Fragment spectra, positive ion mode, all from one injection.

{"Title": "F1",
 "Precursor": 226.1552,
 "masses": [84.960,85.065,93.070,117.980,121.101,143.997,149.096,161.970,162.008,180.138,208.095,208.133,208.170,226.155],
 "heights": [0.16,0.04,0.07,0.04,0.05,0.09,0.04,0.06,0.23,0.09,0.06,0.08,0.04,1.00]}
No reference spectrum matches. Formula: undetermined. By mass alone: 149.096 C10H13O+, 121.101 C9H13+, 93.070 C7H9+, 85.065 C5H9O+. RT = 4.2 min

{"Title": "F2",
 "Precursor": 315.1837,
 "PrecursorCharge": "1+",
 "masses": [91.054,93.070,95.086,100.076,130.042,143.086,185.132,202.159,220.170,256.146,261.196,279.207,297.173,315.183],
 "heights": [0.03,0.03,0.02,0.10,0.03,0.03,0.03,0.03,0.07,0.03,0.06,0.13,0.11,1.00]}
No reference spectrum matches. Formula: undetermined. Precursor loses H2O to 297.173, HCl to 279.207. By mass alone: 143.086 C11H11+, 100.076 C5H10NO+, 95.086 C7H11+, 93.070 C7H9+, 91.054 C7H7+. RT = 4.3 min

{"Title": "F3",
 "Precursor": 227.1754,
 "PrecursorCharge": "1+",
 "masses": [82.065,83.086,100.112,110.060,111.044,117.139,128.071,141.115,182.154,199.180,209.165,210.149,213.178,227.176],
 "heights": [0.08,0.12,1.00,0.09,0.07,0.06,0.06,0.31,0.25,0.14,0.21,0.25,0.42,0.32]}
Ion C12H23N2O2+, likely [M+H]+ of C12H22N2O2; structure open. RT = 4.7 min.
Structure candidates for C12H22N2O2 [M+H]+, most likely first: 1,8-diazacyclotetradecane-2,7-dione, O=C1CCCCC(=O)NCCCCCCN1, p=0.42; other, p=0.58
Assigned peaks: m/z 227.176 C12H23N2O2+ precursor; m/z 210.149 C12H20NO2+ loss of NH3; m/z 209.165 C12H21N2O+ loss of H2O; m/z 199.180 C11H23N2O+ loss of CO; m/z 182.154 C11H20NO+ loss of CH3NO; m/z 128.071 C6H10NO2+ loss of C6H13N; m/z 117.139 C6H17N2+; m/z 111.044 C6H7O2+; m/z 110.060 C6H8NO+; m/z 100.112 C6H14N+; m/z 83.086 C6H11+; m/z 82.065 C5H8N+

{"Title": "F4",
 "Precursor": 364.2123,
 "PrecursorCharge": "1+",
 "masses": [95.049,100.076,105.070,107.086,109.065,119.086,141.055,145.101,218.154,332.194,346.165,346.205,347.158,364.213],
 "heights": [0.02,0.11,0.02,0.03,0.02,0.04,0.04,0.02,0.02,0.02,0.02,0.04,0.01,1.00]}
Tentative composition C20H30NO5+. This scan alone may not settle the call. RT = 4.3 min.
Assigned peaks: m/z 364.213 C20H30NO5+ precursor; m/z 218.154 C14H20NO+; m/z 145.101 C11H13+; m/z 141.055 C7H9O3+; m/z 119.086 C9H11+; m/z 109.065 C7H9O+; m/z 107.086 C8H11+; m/z 105.070 C8H9+; m/z 100.076 C5H10NO+; m/z 95.049 C6H7O+

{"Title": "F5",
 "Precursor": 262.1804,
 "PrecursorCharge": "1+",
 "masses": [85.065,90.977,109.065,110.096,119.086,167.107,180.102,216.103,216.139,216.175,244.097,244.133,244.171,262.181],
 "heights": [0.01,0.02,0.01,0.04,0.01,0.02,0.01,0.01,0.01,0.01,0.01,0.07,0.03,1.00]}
Ion formula C16H24NO2+; adduct and structure open. RT = 4.3 min.
Assigned peaks: m/z 262.181 C16H24NO2+ precursor; m/z 216.175 C15H22N+ loss of CH2O2; m/z 216.139 C14H18NO+ loss of C2H6O; m/z 180.102 C10H14NO2+ loss of C6H10; m/z 167.107 C10H15O2+ loss of C6H9N; m/z 119.086 C9H11+; m/z 110.096 C7H12N+; m/z 109.065 C7H9O+; m/z 85.065 C5H9O+

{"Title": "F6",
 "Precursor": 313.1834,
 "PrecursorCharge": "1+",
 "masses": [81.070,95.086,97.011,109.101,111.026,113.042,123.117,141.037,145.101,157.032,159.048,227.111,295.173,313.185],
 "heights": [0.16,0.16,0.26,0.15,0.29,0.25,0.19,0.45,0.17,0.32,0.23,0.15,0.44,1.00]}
Tentative composition C17H29O3S+. RT = 4.5 min.
Assigned peaks: m/z 313.185 C17H29O3S+ precursor; m/z 295.173 C17H27O2S+ loss of H2O; m/z 227.111 C12H19O2S+ loss of C5H10O; m/z 159.048 C7H11O2S+; m/z 157.032 C7H9O2S+; m/z 145.101 C11H13+; m/z 141.037 C7H9OS+; m/z 123.117 C9H15+; m/z 113.042 C6H9S+; m/z 111.026 C6H7S+; m/z 109.101 C8H13+; m/z 97.011 C5H5S+; m/z 95.086 C7H11+; m/z 81.070 C6H9+

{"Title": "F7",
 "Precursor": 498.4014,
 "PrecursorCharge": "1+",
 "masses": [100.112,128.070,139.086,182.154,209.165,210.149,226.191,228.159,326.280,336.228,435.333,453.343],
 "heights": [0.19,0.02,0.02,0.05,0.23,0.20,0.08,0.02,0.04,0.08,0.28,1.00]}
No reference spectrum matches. Formula: undetermined. Precursor loses C2H7N to 453.343. By mass alone: 100.112 C6H14N+. RT = 4.7 min

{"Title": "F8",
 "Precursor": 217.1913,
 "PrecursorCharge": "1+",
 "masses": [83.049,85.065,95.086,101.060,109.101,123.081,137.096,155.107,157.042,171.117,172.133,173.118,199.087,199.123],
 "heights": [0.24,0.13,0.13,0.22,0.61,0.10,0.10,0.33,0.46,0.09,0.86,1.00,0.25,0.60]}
Possibly a dimer of the ion at 109.101. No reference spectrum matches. Formula: undetermined. Precursor loses C2H7N to 172.133. By mass alone: 172.133 C9H18NO2+, 109.101 C8H13+, 101.060 C5H9O2+, 95.086 C7H11+, 85.065 C5H9O+. RT = 4.2 min

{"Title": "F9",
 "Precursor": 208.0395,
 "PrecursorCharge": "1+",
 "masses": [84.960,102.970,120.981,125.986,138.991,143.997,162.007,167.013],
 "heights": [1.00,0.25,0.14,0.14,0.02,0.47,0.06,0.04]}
Probably not a sample metabolite as such: calcium adduct ion, CaC7H10N3O2+. RT = 4.6 min

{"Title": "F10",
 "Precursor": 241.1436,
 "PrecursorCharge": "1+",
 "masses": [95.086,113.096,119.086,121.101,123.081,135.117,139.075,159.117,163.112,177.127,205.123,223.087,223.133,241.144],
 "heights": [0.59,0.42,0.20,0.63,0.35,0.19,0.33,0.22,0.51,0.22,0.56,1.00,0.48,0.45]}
Ion C13H21O4+, likely [M+H]+ of C13H20O4; structure open. RT = 4.2 min.
Assigned peaks: m/z 241.144 C13H21O4+ precursor; m/z 223.133 C13H19O3+ loss of H2O; m/z 205.123 C13H17O2+ loss of 2 H2O; m/z 177.127 C12H17O+ loss of CH2O2 + H2O; m/z 163.112 C11H15O+ loss of C2H6O3; m/z 159.117 C12H15+ loss of CH6O4; m/z 139.075 C8H11O2+; m/z 135.117 C10H15+; m/z 123.081 C8H11O+; m/z 121.101 C9H13+; m/z 119.086 C9H11+; m/z 113.096 C7H13O+; m/z 95.086 C7H11+

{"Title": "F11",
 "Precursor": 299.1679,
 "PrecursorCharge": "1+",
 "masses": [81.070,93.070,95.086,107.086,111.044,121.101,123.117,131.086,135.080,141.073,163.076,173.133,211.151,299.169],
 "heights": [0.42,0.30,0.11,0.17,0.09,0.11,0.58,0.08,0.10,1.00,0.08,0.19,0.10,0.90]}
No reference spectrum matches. Formula candidates: C16H27O3S+ (93% of fragment height). By mass alone: 135.080 C9H11O+, 123.117 C9H15+, 121.101 C9H13+, 111.044 C6H7O2+, 107.086 C8H11+, 95.086 C7H11+, 93.070 C7H9+, 81.070 C6H9+. RT = 4.4 min

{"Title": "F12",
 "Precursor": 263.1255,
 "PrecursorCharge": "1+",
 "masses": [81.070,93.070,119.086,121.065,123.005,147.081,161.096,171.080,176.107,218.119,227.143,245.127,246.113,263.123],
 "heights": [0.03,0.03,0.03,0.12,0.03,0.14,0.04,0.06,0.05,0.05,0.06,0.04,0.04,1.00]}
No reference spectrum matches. Formula: undetermined. By mass alone: 171.080 C12H11O+, 121.065 C8H9O+, 119.086 C9H11+, 93.070 C7H9+, 81.070 C6H9+. RT = 4.5 min

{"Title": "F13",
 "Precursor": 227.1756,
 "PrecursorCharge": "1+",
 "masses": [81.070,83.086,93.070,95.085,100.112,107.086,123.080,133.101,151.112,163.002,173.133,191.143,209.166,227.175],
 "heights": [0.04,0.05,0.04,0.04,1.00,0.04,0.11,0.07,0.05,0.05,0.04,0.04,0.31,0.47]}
Tentative composition C12H23N2O2+. RT = 4.3 min.
Assigned peaks: m/z 227.175 C12H23N2O2+ precursor; m/z 151.112 C10H15O+ loss of C2H8N2O; m/z 133.101 C10H13+ loss of C2H10N2O2; m/z 123.080 C8H11O+; m/z 107.086 C8H11+; m/z 100.112 C6H14N+; m/z 93.070 C7H9+; m/z 83.086 C6H11+

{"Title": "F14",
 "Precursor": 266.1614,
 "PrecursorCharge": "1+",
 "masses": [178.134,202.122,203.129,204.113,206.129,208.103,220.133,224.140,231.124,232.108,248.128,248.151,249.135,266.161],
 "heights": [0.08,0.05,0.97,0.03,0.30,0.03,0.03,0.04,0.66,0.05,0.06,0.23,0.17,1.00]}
Ion C12H20N5O2+, likely [M+H]+ of C12H19N5O2; structure open. RT = 4.6 min.
Assigned peaks: m/z 266.161 C12H20N5O2+ precursor; m/z 249.135 C12H17N4O2+ loss of NH3; m/z 248.151 C12H18N5O+ loss of H2O; m/z 231.124 C12H15N4O+ loss of H2O + NH3; m/z 206.129 C11H16N3O+ loss of CH4N2O; m/z 203.129 C11H15N4+ loss of CH5NO2; m/z 178.134 C10H16N3+ loss of C2H4N2O2

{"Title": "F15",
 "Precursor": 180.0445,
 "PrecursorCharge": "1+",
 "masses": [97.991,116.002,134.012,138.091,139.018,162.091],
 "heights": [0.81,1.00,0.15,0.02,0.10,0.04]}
Probably not a sample metabolite as such: calcium adduct ion, CaC6H10N3O+. RT = 4.6 min

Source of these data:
Source given for the study: environmental samples
Acquired on: Q Exactive
Material: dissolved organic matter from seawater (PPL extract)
Extract: solid phase extraction (PPL), methanol
Method: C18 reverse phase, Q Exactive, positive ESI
Dataset: Lab ETNP 2017 and 2018
Repository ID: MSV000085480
